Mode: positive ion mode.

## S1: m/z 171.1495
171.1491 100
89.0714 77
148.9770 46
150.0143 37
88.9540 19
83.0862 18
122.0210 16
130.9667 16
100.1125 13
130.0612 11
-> The ion is C9H19N2O+. A better scan would help confirm this. Observed at 241 s.

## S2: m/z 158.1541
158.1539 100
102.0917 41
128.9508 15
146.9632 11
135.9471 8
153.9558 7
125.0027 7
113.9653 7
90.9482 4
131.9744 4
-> Ion formula probably C9H20NO+. Observed at 241 s.

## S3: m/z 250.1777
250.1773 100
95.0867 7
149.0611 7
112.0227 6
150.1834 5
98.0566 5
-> The ion is C13H25NNaO2+. This ion alone may not settle the call. Observed at 242 s.

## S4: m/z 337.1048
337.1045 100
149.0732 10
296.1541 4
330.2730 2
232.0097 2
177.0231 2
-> The ion is C18H18NaO5+. This ion alone may not settle the call. Observed at 245 s.

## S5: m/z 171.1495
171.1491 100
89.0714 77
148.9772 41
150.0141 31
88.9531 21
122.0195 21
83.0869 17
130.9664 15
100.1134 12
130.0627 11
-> The ion is C9H19N2O+. A better scan would help confirm this. Observed at 246 s.

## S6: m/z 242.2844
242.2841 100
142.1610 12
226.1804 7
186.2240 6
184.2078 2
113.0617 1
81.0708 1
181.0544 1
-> The ion is C16H36N+. A better scan would help confirm this. Observed at 247 s.

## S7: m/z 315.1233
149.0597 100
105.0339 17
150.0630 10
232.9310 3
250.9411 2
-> Peaks explained: 149.0597 C9H9O2+, 105.0339 C7H5O+. [M+H]+ of C18H18O5; best candidate, uncertain: Diethylene glycol dibenzoate, O=C(OCCOCCOC(=O)c1ccccc1)c1ccccc1. Confidence 0.52. Observed at 247 s.
Ranked candidates for C18H18O5 [M+H]+: Diethylene glycol dibenzoate, O=C(OCCOCCOC(=O)c1ccccc1)c1ccccc1, p=0.52; not listed, p=0.48

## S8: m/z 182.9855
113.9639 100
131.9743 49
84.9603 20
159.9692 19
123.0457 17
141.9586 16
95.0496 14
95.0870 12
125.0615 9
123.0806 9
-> Reads as inorganic or metal-containing ion. Confidence 0.80. Observed at 247 s.

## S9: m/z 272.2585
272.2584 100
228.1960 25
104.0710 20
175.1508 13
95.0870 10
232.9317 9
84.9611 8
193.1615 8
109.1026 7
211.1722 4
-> Main product ions: 228.1960 C13H26NO2+, 104.0710 C4H10NO2+. The ion is C16H34NO2+. Observed at 250 s.

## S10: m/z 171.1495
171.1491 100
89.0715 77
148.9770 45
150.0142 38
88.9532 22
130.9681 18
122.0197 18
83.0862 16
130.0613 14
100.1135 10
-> The ion is C9H19N2O+. A better scan would help confirm this. Observed at 251 s.

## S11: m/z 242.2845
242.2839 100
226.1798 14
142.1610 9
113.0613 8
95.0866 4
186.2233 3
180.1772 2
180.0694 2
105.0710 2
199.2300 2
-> The ion is C16H36N+. Observed at 252 s.

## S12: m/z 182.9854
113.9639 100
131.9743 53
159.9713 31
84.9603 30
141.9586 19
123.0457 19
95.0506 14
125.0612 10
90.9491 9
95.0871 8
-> Reads as inorganic or metal-containing ion. Confidence 0.80. Observed at 253 s.

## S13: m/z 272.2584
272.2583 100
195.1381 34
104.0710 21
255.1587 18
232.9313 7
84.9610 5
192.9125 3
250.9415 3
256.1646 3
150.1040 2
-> The ion is C16H34NO2+. A better scan would help confirm this. Observed at 256 s.

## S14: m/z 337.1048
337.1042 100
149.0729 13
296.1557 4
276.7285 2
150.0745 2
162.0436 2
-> The ion is C18H18NaO5+. This ion alone may not settle the call. Observed at 256 s.

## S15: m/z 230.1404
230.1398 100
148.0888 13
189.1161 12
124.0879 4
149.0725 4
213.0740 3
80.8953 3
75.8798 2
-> The ion is C12H16N5+. A better scan would help confirm this. Observed at 256 s.

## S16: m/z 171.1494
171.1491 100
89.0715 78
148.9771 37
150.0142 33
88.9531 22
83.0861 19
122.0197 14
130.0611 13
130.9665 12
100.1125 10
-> The ion is C9H19N2O+. A better scan would help confirm this. Observed at 257 s.

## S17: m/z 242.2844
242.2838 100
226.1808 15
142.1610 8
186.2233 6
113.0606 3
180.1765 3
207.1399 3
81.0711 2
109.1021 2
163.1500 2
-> The ion is C16H36N+. A better scan would help confirm this. Observed at 257 s.

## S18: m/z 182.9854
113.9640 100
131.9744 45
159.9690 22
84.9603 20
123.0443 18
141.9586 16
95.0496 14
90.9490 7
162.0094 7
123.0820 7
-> Reads as inorganic or metal-containing ion. Confidence 0.80. Observed at 258 s.

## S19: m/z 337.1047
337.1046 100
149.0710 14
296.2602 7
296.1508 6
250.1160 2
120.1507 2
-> The ion is C18H18NaO5+. This ion alone may not settle the call. Observed at 262 s.

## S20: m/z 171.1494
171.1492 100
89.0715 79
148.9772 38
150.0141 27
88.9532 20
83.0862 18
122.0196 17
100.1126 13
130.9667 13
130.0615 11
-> The ion is C9H19N2O+. A better scan would help confirm this. Observed at 262 s.

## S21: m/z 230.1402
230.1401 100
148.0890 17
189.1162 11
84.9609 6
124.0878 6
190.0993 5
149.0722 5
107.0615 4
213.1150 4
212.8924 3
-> The ion is C12H16N5+. A better scan would help confirm this. Observed at 262 s.

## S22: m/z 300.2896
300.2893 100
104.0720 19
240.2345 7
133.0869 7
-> The ion is C18H38NO2+. Observed at 262 s.

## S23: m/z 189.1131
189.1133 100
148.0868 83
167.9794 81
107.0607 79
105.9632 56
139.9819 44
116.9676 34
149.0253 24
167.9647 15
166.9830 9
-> Ion formula probably C10H13N4+. This spectrum alone may not be enough to confirm it. Observed at 264 s.

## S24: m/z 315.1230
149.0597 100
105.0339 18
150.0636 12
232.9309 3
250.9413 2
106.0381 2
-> Peaks explained: 149.0597 C9H9O2+, 105.0339 C7H5O+. [M+H]+ of C18H18O5; best candidate, uncertain: Diethylene glycol dibenzoate, O=C(OCCOCCOC(=O)c1ccccc1)c1ccccc1. Confidence 0.52. Observed at 265 s.
Ranked candidates for C18H18O5 [M+H]+: Diethylene glycol dibenzoate, O=C(OCCOCCOC(=O)c1ccccc1)c1ccccc1, p=0.52; not listed, p=0.48

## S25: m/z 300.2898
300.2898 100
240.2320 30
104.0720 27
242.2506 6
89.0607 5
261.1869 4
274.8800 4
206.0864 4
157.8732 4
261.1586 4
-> The ion is C18H38NO2+. Observed at 268 s.

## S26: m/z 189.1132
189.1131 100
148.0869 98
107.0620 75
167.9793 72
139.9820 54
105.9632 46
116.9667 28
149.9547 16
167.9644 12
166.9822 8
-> Ion formula probably C10H13N4+. This spectrum alone may not be enough to confirm it. Some main peaks are unassigned, so the spectrum may be mixed. Observed at 269 s.

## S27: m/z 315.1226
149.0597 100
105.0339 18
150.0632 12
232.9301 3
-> Fragments: 149.0597 C9H9O2+, 105.0339 C7H5O+. [M+H]+ of C18H18O5; best candidate, uncertain: Diethylene glycol dibenzoate, O=C(OCCOCCOC(=O)c1ccccc1)c1ccccc1. Confidence 0.52. Observed at 270 s.
Ranked candidates for C18H18O5 [M+H]+: Diethylene glycol dibenzoate, O=C(OCCOCCOC(=O)c1ccccc1)c1ccccc1, p=0.52; not listed, p=0.48

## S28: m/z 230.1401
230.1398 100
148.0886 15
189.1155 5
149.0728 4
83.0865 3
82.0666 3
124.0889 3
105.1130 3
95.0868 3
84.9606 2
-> The ion is C12H16N5+. A better scan would help confirm this. Observed at 271 s.

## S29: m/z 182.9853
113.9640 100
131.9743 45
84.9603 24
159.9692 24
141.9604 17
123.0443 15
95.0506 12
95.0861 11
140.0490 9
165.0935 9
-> Reads as inorganic or metal-containing ion. Confidence 0.80. Observed at 272 s.

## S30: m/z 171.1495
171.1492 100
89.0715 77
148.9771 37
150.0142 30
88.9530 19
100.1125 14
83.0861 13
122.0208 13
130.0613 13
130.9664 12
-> The ion is C9H19N2O+. A better scan would help confirm this. Observed at 273 s.

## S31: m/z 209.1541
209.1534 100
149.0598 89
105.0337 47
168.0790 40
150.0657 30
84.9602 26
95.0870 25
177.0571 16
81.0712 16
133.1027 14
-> Ion formula probably C13H21O2+. A better scan would help confirm this. Some main peaks are unassigned, so the spectrum may be mixed. Observed at 273 s.

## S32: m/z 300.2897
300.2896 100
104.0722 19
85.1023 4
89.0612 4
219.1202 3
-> The ion is C18H38NO2+. Observed at 274 s.

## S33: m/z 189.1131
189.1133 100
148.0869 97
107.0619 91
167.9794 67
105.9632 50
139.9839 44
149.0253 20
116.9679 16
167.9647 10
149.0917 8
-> Ion formula probably C10H13N4+. This spectrum alone may not be enough to confirm it. Observed at 275 s.

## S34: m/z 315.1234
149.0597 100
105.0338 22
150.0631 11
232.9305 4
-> Main product ions: 149.0597 C9H9O2+, 105.0338 C7H5O+. [M+H]+ of C18H18O5; best candidate, uncertain: Diethylene glycol dibenzoate, O=C(OCCOCCOC(=O)c1ccccc1)c1ccccc1. Confidence 0.52. Observed at 276 s.
Ranked candidates for C18H18O5 [M+H]+: Diethylene glycol dibenzoate, O=C(OCCOCCOC(=O)c1ccccc1)c1ccccc1, p=0.52; not listed, p=0.48

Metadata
Species: Homo sapiens
Instrument: Q Exactive
Preparation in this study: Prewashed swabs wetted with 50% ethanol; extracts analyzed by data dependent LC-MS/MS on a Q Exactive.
Extract: 50% ethanol swab
Material: skin and surface swab
Data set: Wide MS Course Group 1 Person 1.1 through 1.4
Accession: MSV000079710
